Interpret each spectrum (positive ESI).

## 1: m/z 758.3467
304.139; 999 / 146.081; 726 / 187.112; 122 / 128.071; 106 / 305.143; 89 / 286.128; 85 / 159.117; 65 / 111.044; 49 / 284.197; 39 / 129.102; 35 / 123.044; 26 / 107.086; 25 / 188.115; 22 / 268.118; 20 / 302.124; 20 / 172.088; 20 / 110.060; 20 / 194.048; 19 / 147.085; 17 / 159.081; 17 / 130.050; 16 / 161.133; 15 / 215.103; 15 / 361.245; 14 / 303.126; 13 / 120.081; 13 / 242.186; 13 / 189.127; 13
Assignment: Low-mass fragments fit 159.117 C12H15+, 146.081 C6H12NO3+, 128.071 C6H10NO2+. Formula: undetermined. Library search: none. Retention 3.3 min.

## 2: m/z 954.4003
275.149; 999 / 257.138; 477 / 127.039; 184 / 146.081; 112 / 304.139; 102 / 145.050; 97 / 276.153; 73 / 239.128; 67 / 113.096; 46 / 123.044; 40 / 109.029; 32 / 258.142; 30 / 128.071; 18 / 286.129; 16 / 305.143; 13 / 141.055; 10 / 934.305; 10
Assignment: Low-mass fragments fit 146.081 C6H12NO3+, 127.039 C6H7O3+. Formula: undetermined. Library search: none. Retention 3.0 min.

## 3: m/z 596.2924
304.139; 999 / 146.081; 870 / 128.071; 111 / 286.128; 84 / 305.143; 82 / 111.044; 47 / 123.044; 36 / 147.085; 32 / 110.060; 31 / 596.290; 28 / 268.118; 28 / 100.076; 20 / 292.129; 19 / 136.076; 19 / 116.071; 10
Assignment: Tentative formulas, best first: C26H46NO14+ 0.71; C27H50NO9S2+ 0.09. If C26H46NO14+: assigned ions: 304.139 C13H22NO7+, 286.128 C13H20NO6+, 111.044 C6H7O2+. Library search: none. Retention 3.1 min.

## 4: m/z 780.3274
780.326; 999 (C34H47N9NaO11+ (precursor)) / 477.195; 101 / 720.305; 39 (C32H43N9NaO9+) / 326.122; 25 / 600.263; 20 / 146.081; 20 (C6H12NO3+) / 478.197; 16 / 275.149; 15 / 257.139; 15 / 187.112; 14 (C13H15O+) / 545.237; 13 / 721.311; 12 / 127.039; 10 (C6H7O3+) / 451.094; 9 / 643.602; 9 / 438.231; 9 / 511.253; 8 / 675.282; 7 / 126.055; 7 (C6H8NO2+) / 229.073; 7 / 179.135; 7 / 508.076; 7 (C14H15N9NaO11+) / 229.154; 7 (C11H21N2O3+) / 159.117; 7 (C12H15+) / 248.292; 7 / 259.850; 7 / 560.785; 7 / 104.991; 6
Assignment: Best ion formula, uncertain: C34H47N9NaO11+. This ion alone may not settle the call. Retention 3.0 min.

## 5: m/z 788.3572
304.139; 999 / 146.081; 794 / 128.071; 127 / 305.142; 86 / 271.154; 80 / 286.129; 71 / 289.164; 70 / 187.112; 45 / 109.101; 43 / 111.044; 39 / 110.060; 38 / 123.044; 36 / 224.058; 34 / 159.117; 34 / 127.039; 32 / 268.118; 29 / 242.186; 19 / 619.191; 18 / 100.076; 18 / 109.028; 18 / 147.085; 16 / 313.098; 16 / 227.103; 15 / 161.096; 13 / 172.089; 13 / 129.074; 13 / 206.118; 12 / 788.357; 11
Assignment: Low-mass fragments fit 146.081 C6H12NO3+, 128.071 C6H10NO2+. Formula: undetermined. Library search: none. Retention 3.4 min.

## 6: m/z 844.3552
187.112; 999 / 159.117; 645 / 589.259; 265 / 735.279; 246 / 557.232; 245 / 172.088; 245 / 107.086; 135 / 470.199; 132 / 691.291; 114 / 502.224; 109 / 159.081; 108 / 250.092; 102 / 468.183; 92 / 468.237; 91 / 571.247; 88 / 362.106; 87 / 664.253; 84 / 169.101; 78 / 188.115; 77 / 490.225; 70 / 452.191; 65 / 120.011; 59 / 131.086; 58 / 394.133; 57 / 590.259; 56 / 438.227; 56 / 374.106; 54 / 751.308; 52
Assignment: Low-mass fragments fit 169.101 C13H13+, 159.117 C12H15+, 131.086 C10H11+, 107.086 C8H11+. Formula: undetermined. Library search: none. Retention 3.3 min.

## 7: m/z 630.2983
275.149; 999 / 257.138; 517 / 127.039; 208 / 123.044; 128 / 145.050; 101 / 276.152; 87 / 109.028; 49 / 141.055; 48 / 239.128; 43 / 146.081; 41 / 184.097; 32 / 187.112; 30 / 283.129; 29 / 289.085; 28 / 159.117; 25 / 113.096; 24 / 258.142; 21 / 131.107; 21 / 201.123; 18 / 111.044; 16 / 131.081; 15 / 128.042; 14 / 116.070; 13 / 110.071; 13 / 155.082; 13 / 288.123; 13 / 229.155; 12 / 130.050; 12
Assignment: Low-mass fragments fit 127.039 C6H7O3+, 123.044 C7H7O2+. Formula: undetermined. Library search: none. Retention 3.1 min.

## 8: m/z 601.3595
201.123; 999 (C9H17N2O3+) / 401.240; 823 (C18H33N4O6+) / 200.092; 316 (C9H14NO4+) / 601.356; 291 (C27H49N6O9+ (precursor)) / 283.129; 185 / 301.140; 150 / 166.086; 145 (C9H12NO2+) / 183.113; 128 (C9H15N2O2+) / 402.243; 96 / 154.086; 74 (C8H12NO2+) / 165.102; 70 (C9H13N2O+) / 202.127; 67 / 357.006; 67 / 177.055; 66 (C10H9O3+) / 317.011; 61 / 100.076; 60 (C5H10NO+) / 201.095; 51 / 100.039; 50 (C4H6NO2+) / 182.081; 38 / 102.091; 35 / 219.134; 34 / 146.081; 29 / 383.229; 29 / 184.097; 28 / 138.091; 25 / 229.155; 22 / 129.102; 22 / 319.234; 22
Assignment: Likely deferrioxamine E, O=C1CCC(O)=NCCCCCN(O)C(=O)CCC(O)=NCCCCCN(O)C(=O)CCC(O)=NCCCCCN1O (C27H48N6O9, [M+H]+). Class: Macrolactams. Retention 3.1 min.
Structure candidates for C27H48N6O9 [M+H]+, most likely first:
- 0.75 deferrioxamine E, O=C1CCC(O)=NCCCCCN(O)C(=O)CCC(O)=NCCCCCN(O)C(=O)CCC(O)=NCCCCCN1O
- 0.25 something else

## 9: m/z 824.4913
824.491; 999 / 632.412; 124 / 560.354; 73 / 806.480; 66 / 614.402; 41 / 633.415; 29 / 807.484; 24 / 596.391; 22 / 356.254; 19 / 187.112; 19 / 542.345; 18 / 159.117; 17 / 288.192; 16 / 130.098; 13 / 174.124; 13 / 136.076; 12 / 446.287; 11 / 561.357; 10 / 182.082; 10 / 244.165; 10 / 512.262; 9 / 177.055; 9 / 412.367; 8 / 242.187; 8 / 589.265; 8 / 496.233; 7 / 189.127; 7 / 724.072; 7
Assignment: Neutral losses: H2O to 806.480. Low-mass fragments fit 159.117 C12H15+, 136.076 C8H10NO+. Formula: undetermined. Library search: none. Retention 3.3 min.

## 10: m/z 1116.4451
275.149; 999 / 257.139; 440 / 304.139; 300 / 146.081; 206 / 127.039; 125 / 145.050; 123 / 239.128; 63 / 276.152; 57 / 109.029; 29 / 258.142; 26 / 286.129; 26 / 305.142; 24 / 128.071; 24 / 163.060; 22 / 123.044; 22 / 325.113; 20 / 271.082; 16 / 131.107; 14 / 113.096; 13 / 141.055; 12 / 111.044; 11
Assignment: Low-mass fragments fit 146.081 C6H12NO3+, 127.039 C6H7O3+. Formula: undetermined. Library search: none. Retention 2.9 min.

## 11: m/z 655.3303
655.327; 999 (C27H48N6NaO11+ (precursor)) / 555.312; 296 / 455.212; 145 / 423.222; 106 / 323.206; 75 / 187.112; 70 (C13H15O+) / 556.315; 52 / 159.117; 50 (C12H15+) / 255.095; 48 / 355.196; 37 / 177.055; 28 (C10H9O3+) / 331.082; 28 / 189.128; 24 (C13H17O+) / 116.071; 23 (C5H10NO2+) / 105.070; 21 (C8H9+) / 211.145; 21 / 526.742; 20 / 550.919; 20 / 595.261; 20 (C25H40N4NaO11+) / 120.081; 20 (C8H10N+) / 130.050; 19 (C5H8NO3+) / 160.120; 19 / 357.422; 18 / 130.097; 17 (C5H12N3O+) / 173.097; 17 (C12H13O+) / 313.012; 16 / 363.294; 16 / 119.118; 15 (C5H15N2O+)
Assignment: C27H48N6NaO11+; most likely C27H48N6O11 as [M+Na]+. No structure assigned. Class: Fatty Acyls. This scan alone may not settle the call. Retention 3.4 min.

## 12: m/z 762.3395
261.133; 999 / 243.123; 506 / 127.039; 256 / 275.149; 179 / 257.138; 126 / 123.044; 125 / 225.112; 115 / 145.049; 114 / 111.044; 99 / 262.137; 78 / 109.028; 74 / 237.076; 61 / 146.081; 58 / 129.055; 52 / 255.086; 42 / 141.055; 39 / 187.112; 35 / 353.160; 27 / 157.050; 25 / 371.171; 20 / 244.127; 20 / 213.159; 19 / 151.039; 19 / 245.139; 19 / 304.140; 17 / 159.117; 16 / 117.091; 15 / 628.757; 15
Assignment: Low-mass fragments fit 146.081 C6H12NO3+, 129.055 C6H9O3+, 127.039 C6H7O3+, 123.044 C7H7O2+. Formula: undetermined. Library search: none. Retention 3.2 min.

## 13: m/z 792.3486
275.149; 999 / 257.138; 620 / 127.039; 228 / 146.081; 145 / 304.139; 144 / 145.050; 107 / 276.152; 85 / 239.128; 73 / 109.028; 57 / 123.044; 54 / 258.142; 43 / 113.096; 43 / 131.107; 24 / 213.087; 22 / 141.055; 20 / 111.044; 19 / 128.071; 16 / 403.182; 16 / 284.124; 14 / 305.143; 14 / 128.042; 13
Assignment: Low-mass fragments fit 146.081 C6H12NO3+, 127.039 C6H7O3+, 123.044 C7H7O2+, 109.028 C6H5O2+. Formula: undetermined. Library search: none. Retention 3.0 min.

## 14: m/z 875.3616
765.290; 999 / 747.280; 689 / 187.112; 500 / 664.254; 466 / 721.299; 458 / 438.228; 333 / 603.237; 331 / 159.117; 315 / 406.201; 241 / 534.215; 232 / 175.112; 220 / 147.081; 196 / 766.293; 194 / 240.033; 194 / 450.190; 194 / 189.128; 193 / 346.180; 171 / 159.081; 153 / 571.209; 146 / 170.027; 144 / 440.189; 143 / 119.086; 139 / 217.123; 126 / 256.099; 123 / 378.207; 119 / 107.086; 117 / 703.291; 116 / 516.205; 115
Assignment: Low-mass fragments fit 159.117 C12H15+, 119.086 C9H11+, 107.086 C8H11+. Formula: undetermined. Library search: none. Retention 3.3 min.

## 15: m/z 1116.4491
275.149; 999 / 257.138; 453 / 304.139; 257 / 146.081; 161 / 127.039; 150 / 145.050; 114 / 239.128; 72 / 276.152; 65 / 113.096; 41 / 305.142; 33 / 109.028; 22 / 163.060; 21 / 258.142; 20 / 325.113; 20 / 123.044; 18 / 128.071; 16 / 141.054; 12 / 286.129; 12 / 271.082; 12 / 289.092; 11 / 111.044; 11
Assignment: Low-mass fragments fit 146.081 C6H12NO3+, 127.039 C6H7O3+. Formula: undetermined. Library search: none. Retention 3.0 min.

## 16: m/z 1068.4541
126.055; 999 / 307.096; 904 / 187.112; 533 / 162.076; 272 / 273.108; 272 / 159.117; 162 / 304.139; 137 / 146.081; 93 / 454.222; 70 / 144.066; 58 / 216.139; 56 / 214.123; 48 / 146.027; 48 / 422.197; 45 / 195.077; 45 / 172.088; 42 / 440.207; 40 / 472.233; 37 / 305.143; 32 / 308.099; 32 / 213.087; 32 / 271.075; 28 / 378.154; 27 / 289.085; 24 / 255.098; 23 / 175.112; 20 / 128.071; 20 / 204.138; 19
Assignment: Low-mass fragments fit 159.117 C12H15+, 146.081 C6H12NO3+, 144.066 C6H10NO3+, 126.055 C6H8NO2+. Formula: undetermined. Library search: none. Retention 3.3 min.

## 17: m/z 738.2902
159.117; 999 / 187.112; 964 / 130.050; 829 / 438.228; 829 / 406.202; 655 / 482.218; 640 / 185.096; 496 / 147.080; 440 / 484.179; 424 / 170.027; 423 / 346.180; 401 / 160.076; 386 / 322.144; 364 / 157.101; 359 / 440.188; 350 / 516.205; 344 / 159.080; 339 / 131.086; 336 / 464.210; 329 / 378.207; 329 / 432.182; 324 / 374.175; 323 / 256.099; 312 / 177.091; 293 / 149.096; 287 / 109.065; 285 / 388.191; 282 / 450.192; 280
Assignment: Low-mass fragments fit 159.117 C12H15+, 157.101 C12H13+, 149.096 C10H13O+, 131.086 C10H11+, 130.050 C5H8NO3+, 109.065 C7H9O+. Formula: undetermined. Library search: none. Retention 3.5 min.

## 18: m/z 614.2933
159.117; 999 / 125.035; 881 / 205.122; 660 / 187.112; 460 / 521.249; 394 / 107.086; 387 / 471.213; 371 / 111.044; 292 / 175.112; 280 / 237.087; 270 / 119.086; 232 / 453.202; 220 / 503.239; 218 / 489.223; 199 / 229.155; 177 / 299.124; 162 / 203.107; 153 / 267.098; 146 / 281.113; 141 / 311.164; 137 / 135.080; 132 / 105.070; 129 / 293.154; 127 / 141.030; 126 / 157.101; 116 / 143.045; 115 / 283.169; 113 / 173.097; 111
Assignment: Low-mass fragments fit 159.117 C12H15+, 157.101 C12H13+, 143.045 C5H7N2O3+, 141.030 C5H5N2O3+, 135.080 C9H11O+, 125.035 C5H5N2O2+, 119.086 C9H11+, 111.044 C6H7O2+, 107.086 C8H11+, 105.070 C8H9+. Formula: undetermined. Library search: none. Retention 3.2 min.

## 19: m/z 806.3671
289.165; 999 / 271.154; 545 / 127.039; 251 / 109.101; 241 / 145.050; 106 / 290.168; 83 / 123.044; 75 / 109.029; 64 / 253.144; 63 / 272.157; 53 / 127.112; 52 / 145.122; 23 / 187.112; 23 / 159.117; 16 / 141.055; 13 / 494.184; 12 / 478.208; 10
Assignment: Low-mass fragments fit 127.112 C8H15O+, 127.039 C6H7O3+, 123.044 C7H7O2+, 109.101 C8H13+, 109.029 C6H5O2+. Formula: undetermined. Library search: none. Retention 3.4 min.

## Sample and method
Organism: Streptomyces sp.
Instrument: Q Exactive
Material: culture extract
Time: 14 days
Extract: methanol
Medium: ISP-2 agar
Method: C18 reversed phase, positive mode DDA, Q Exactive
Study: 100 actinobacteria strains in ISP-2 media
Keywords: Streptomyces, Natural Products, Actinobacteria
